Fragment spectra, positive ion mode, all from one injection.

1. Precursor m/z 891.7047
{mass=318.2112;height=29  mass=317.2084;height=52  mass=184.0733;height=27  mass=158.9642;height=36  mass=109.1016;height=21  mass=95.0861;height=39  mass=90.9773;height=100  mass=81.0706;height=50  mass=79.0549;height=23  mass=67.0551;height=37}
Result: Low-mass fragments fit 109.1016 C8H13+, 95.0861 C7H11+, 81.0706 C6H9+, 79.0549 C6H7+, 67.0551 C5H7+. Formula: undetermined. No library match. Eluted at 24.8 min.

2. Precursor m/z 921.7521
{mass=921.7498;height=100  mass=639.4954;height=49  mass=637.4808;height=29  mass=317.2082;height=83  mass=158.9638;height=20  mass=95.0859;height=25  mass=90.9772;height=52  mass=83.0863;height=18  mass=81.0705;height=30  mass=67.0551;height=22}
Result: Low-mass fragments fit 95.0859 C7H11+, 83.0863 C6H11+, 81.0705 C6H9+, 67.0551 C5H7+. Formula: undetermined. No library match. Eluted at 24.8 min.

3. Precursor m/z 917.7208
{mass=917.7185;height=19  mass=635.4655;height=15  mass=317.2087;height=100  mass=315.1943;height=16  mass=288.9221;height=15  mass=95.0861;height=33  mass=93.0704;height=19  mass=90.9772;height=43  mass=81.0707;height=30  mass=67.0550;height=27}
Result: Low-mass fragments fit 95.0861 C7H11+, 93.0704 C7H9+, 81.0707 C6H9+, 67.0550 C5H7+. Formula: undetermined. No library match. Eluted at 24.8 min.

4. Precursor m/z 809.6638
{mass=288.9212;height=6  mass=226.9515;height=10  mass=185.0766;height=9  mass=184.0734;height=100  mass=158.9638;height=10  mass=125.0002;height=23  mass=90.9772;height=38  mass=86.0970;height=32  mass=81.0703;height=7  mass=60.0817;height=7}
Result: Low-mass fragments fit 86.0970 C5H12N+, 81.0703 C6H9+. Formula: undetermined. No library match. Eluted at 24.9 min.

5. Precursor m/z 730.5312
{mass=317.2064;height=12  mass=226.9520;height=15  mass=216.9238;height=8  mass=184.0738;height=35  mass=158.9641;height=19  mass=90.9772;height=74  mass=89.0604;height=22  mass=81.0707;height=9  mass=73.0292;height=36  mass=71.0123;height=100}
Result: Low-mass fragments fit 89.0604 C4H9O2+, 81.0707 C6H9+, 73.0292 C3H5O2+. Formula: undetermined. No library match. Eluted at 24.9 min.

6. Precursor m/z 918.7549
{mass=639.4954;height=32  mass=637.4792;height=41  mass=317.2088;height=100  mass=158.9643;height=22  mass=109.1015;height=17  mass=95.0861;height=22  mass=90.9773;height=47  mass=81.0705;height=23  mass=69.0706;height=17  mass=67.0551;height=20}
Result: Best ion formula, uncertain: C59H100NO6+. Eluted at 24.9 min.

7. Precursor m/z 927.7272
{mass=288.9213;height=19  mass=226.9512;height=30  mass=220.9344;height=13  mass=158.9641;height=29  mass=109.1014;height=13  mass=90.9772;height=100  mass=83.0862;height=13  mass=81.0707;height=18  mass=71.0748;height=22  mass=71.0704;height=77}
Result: Low-mass fragments fit 109.1014 C8H13+, 83.0862 C6H11+, 81.0707 C6H9+. Formula: undetermined. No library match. Eluted at 25.1 min.

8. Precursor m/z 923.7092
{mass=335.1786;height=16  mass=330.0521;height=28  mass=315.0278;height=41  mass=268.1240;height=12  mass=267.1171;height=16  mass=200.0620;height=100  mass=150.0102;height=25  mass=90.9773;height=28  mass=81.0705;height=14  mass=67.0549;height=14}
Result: Low-mass fragments fit 81.0705 C6H9+, 67.0549 C5H7+. Formula: undetermined. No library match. Eluted at 25.3 min.

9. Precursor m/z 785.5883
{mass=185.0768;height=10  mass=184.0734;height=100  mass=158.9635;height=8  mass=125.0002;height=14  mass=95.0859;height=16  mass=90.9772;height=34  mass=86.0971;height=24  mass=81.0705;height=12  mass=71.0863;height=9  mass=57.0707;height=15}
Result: Low-mass fragments fit 95.0859 C7H11+, 86.0971 C5H12N+, 81.0705 C6H9+, 71.0863 C5H11+, 57.0707 C4H9+. Formula: undetermined. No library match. Eluted at 25.4 min.

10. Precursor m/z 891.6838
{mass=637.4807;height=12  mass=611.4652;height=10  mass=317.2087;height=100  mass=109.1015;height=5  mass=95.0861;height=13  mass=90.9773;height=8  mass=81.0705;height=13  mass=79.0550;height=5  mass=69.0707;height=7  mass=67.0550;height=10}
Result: Low-mass fragments fit 109.1015 C8H13+, 95.0861 C7H11+, 81.0705 C6H9+, 79.0550 C6H7+, 69.0707 C5H9+, 67.0550 C5H7+. Formula: undetermined. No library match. Eluted at 25.4 min.

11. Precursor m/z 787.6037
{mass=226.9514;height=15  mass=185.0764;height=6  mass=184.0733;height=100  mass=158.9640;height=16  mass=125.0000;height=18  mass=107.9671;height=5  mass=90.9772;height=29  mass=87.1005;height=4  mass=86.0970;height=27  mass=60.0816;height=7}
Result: Ion formula C44H85NO8P+; adduct and structure open. What was isolated is the M+1 isotope of that ion. Eluted at 25.4 min.

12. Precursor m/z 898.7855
{mass=288.9216;height=100  mass=220.9345;height=65  mass=95.0861;height=40 [C7H11+]  mass=91.0549;height=21 [C7H7+]  mass=90.9772;height=88  mass=81.0706;height=52 [C6H9+]  mass=79.0550;height=21 [C6H7+]  mass=74.0972;height=56  mass=71.0863;height=19 [C5H11+]  mass=67.0550;height=38 [C5H7+]}
Result: Best ion formula, uncertain: C57H104NO6+. Eluted at 25.5 min.

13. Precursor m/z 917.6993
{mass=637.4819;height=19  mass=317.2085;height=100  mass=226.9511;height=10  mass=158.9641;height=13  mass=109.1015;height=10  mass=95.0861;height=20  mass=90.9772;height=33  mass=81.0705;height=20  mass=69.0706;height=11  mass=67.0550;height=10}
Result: Ion formula C57H98KO6+; adduct and structure open. This ion alone may not settle the call. Eluted at 25.6 min.

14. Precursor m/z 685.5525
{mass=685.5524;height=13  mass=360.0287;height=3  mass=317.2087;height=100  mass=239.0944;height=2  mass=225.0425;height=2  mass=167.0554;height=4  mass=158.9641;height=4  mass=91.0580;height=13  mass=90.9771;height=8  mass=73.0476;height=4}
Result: Best ion formula, uncertain: C45H74NaO3+. This scan alone may not settle the call. Eluted at 25.7 min.

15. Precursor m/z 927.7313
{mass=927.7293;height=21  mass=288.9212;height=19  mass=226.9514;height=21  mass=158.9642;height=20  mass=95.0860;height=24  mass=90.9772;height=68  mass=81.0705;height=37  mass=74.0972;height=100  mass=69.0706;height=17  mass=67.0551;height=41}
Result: Low-mass fragments fit 95.0860 C7H11+, 81.0705 C6H9+, 74.0972 C4H12N+, 69.0706 C5H9+, 67.0551 C5H7+. Formula: undetermined. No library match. Eluted at 25.8 min.

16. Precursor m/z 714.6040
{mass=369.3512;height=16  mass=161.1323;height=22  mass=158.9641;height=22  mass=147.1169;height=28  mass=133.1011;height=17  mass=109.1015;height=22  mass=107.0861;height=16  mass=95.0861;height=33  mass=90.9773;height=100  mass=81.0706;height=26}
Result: Low-mass fragments fit 109.1015 C8H13+, 107.0861 C8H11+, 95.0861 C7H11+, 81.0706 C6H9+. Formula: undetermined. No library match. Eluted at 25.9 min.

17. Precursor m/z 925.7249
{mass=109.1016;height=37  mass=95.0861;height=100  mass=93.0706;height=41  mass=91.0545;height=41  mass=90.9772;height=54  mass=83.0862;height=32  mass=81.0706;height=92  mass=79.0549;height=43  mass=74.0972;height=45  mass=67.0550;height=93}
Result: Low-mass fragments fit 109.1016 C8H13+, 95.0861 C7H11+, 93.0706 C7H9+, 91.0545 C7H7+, 83.0862 C6H11+, 81.0706 C6H9+, 79.0549 C6H7+, 74.0972 C4H12N+, 67.0550 C5H7+. Formula: undetermined. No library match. Eluted at 25.9 min.

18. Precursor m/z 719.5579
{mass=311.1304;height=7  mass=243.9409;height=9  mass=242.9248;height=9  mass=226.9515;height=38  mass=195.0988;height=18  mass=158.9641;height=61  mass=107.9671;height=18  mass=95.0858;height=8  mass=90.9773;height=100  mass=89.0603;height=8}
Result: Low-mass fragments fit 95.0858 C7H11+, 89.0603 C4H9O2+. Formula: undetermined. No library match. Eluted at 25.9 min.

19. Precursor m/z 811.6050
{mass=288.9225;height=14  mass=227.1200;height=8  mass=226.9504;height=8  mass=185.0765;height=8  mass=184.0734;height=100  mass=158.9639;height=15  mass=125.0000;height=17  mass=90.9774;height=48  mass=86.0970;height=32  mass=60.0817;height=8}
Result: A weak lead: PC 38:4, C46H84NO8P, [M+H]+. What was isolated is the M+1 isotope of that ion. Eluted at 26.0 min.

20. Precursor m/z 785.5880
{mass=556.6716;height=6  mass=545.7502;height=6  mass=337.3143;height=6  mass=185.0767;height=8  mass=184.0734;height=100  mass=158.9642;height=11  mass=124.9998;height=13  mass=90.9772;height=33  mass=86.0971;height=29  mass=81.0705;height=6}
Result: Low-mass fragments fit 86.0971 C5H12N+, 81.0705 C6H9+. Formula: undetermined. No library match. Eluted at 26.0 min.

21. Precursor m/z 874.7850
{mass=121.1014;height=31  mass=109.1016;height=36 [C8H13+]  mass=97.1016;height=32 [C7H13+]  mass=95.0861;height=75 [C7H11+]  mass=93.0704;height=33 [C7H9+]  mass=83.0863;height=42 [C6H11+]  mass=81.0705;height=100 [C6H9+]  mass=79.0549;height=27 [C6H7+]  mass=69.0707;height=62 [C5H9+]  mass=67.0551;height=72 [C5H7+]}
Result: Best ion formula, uncertain: C55H104NO6+. Eluted at 26.2 min.

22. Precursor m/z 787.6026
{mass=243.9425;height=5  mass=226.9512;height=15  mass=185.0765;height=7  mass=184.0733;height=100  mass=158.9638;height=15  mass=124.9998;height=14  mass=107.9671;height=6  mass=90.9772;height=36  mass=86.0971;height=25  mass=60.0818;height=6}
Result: Ion formula C44H85NO8P+; adduct and structure open. Class: Glycerophospholipids. What was isolated is the M+1 isotope of that ion. Eluted at 26.4 min.

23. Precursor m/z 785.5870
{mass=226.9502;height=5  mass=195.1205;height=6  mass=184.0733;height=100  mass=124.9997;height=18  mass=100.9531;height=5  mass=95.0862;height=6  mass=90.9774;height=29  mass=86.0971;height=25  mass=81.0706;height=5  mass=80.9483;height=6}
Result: Low-mass fragments fit 95.0862 C7H11+, 86.0971 C5H12N+, 81.0706 C6H9+. Formula: undetermined. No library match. Eluted at 26.4 min.

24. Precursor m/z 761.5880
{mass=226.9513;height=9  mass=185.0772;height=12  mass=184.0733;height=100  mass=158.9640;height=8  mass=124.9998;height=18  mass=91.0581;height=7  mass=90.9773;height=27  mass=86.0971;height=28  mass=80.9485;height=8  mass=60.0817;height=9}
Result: Low-mass fragments fit 86.0971 C5H12N+. Formula: undetermined. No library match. Eluted at 26.6 min.

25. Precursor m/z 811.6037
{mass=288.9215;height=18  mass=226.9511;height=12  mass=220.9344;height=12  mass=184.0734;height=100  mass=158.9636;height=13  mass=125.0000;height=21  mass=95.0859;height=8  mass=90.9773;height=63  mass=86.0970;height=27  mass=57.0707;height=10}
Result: Low-mass fragments fit 95.0859 C7H11+, 86.0970 C5H12N+, 57.0707 C4H9+. Formula: undetermined. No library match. Eluted at 27.0 min.

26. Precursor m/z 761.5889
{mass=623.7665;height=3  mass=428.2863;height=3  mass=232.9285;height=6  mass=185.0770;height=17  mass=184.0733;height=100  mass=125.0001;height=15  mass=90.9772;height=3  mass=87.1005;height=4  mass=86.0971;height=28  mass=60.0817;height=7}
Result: Likely the lipid PC 34:1 (C42H82NO8P, [M+H]+). What was isolated is the M+1 isotope of that ion. Eluted at 27.6 min.

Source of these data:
Source given for the study: Homo sapiens
Acquired on: Q Exactive Plus
Study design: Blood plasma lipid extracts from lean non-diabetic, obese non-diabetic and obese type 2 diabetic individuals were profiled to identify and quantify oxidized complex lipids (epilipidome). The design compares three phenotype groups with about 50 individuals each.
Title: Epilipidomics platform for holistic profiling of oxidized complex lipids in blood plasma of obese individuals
